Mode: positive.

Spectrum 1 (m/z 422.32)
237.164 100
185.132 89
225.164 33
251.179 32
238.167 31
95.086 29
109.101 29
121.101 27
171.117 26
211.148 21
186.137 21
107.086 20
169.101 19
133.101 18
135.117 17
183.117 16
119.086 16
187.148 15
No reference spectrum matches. No confident formula. Small ions: 171.117 C13H15+, 169.101 C13H13+, 119.086 C9H11+, 109.101 C8H13+, 107.086 C8H11+, 95.086 C7H11+. Observed at 7.7 min.

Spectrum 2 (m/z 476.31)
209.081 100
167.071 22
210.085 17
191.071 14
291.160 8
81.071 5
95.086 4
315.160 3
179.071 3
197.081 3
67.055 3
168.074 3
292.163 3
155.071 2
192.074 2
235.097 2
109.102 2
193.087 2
Best ion formula, uncertain: C28H43O6+. The selected precursor is its M+1 isotope peak. Observed at 7.5 min.

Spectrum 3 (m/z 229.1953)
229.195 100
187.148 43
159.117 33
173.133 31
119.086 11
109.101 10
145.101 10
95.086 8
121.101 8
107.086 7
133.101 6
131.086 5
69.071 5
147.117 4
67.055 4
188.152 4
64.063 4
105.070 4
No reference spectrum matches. No confident formula. Small ions: 173.133 C13H17+, 159.117 C12H15+, 147.117 C11H15+, 145.101 C11H13+, 131.086 C10H11+, 119.086 C9H11+, 109.101 C8H13+, 107.086 C8H11+, 105.070 C8H9+, 95.086 C7H11+, 69.071 C5H9+, 67.055 C5H7+. Observed at 7.5 min.

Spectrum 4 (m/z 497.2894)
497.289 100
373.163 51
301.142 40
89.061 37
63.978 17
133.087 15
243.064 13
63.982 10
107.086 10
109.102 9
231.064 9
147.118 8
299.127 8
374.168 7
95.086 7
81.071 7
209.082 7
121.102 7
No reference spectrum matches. No confident formula. Small ions: 147.118 C11H15+, 109.102 C8H13+, 107.086 C8H11+, 95.086 C7H11+, 89.061 C4H9O2+, 81.071 C6H9+. Often a marker: 89.061 (polyethylene glycol unit); isomers are possible. Observed at 7.6 min.

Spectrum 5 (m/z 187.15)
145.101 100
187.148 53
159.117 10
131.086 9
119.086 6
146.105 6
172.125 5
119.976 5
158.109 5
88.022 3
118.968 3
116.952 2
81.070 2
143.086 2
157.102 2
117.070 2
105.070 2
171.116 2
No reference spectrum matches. No confident formula. Small ions: 159.117 C12H15+, 145.101 C11H13+, 131.086 C10H11+, 119.086 C9H11+. Observed at 7.7 min.

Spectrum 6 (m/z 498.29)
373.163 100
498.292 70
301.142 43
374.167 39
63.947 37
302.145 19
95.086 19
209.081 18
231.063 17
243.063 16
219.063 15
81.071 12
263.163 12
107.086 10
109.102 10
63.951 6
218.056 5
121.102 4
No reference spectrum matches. No confident formula. Small ions: 109.102 C8H13+, 107.086 C8H11+, 95.086 C7H11+, 81.071 C6H9+. Observed at 7.6 min.

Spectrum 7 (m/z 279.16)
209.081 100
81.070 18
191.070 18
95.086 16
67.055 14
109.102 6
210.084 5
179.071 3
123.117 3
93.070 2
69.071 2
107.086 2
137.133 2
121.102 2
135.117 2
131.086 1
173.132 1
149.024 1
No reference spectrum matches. No confident formula. Small ions: 109.102 C8H13+, 95.086 C7H11+, 81.070 C6H9+, 67.055 C5H7+. Observed at 7.6 min.

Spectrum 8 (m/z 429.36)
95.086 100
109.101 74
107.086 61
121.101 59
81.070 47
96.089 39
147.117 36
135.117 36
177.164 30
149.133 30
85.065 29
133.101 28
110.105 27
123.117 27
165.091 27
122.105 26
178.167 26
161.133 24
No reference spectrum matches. No confident formula. Small ions: 161.133 C12H17+, 149.133 C11H17+, 147.117 C11H15+, 123.117 C9H15+, 109.101 C8H13+, 107.086 C8H11+, 95.086 C7H11+, 85.065 C5H9O+, 81.070 C6H9+. Observed at 7.7 min.

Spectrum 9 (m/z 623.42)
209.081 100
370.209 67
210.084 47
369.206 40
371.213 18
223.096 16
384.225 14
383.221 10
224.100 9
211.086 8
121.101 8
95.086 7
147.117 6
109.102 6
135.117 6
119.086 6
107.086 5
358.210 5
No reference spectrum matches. No confident formula. Small ions: 147.117 C11H15+, 119.086 C9H11+, 109.102 C8H13+, 107.086 C8H11+, 95.086 C7H11+. Observed at 7.8 min.

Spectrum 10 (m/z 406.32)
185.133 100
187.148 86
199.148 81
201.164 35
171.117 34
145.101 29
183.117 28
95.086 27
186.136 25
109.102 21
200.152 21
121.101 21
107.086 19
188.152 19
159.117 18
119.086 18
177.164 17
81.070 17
Best ion formula, uncertain: C29H41O+. The selected precursor is its M+1 isotope peak. Observed at 7.6 min.

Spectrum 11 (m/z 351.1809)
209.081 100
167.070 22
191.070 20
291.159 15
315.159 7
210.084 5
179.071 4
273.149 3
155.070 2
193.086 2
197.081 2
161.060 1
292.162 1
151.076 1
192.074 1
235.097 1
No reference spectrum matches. No confident formula. Observed at 7.6 min.

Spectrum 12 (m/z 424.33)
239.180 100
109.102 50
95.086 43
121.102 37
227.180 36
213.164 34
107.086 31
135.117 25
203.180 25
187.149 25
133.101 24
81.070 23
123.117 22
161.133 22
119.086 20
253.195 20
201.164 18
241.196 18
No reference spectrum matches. No confident formula. Small ions: 161.133 C12H17+, 123.117 C9H15+, 119.086 C9H11+, 109.102 C8H13+, 107.086 C8H11+, 95.086 C7H11+, 81.070 C6H9+. Observed at 7.7 min.

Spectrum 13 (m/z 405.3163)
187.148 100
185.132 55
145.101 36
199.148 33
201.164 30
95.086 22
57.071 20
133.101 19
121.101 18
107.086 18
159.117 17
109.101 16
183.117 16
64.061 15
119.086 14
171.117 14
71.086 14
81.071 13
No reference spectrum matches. No confident formula. Small ions: 171.117 C13H15+, 159.117 C12H15+, 145.101 C11H13+, 119.086 C9H11+, 109.101 C8H13+, 107.086 C8H11+, 95.086 C7H11+, 81.071 C6H9+, 71.086 C5H11+, 57.071 C4H9+. Observed at 7.7 min.

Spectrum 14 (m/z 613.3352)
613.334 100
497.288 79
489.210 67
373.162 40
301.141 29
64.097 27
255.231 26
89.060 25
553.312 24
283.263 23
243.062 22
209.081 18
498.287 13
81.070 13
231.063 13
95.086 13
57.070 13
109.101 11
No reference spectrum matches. No confident formula. Small ions: 109.101 C8H13+, 95.086 C7H11+, 89.060 C4H9O2+, 81.070 C6H9+, 57.070 C4H9+. Often a marker: 89.060 (polyethylene glycol unit); isomers are possible. Observed at 7.7 min.

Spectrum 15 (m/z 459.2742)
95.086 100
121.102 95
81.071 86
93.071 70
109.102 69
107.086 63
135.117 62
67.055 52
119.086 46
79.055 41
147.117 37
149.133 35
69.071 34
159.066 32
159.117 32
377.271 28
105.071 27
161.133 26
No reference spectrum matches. No confident formula. Small ions: 161.133 C12H17+, 159.117 C12H15+, 149.133 C11H17+, 147.117 C11H15+, 119.086 C9H11+, 109.102 C8H13+, 107.086 C8H11+, 105.071 C8H9+, 95.086 C7H11+, 93.071 C7H9+, 81.071 C6H9+, 79.055 C6H7+, 69.071 C5H9+, 67.055 C5H7+. Observed at 7.6 min.

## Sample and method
Organism or sample type: Euphorbiaceae
Instrument: Q-Exactive Plus
Study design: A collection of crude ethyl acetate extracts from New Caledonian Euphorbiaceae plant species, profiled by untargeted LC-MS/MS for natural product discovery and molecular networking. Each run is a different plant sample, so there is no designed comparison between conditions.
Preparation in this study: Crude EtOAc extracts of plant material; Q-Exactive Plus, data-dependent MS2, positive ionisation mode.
Setting: New Caledonia
Extract: ethyl acetate
Method: Q-Exactive Plus, ddMS2, positive mode
Material: plant crude extract
Data set: New Caledonian Euphorbiaceae part1
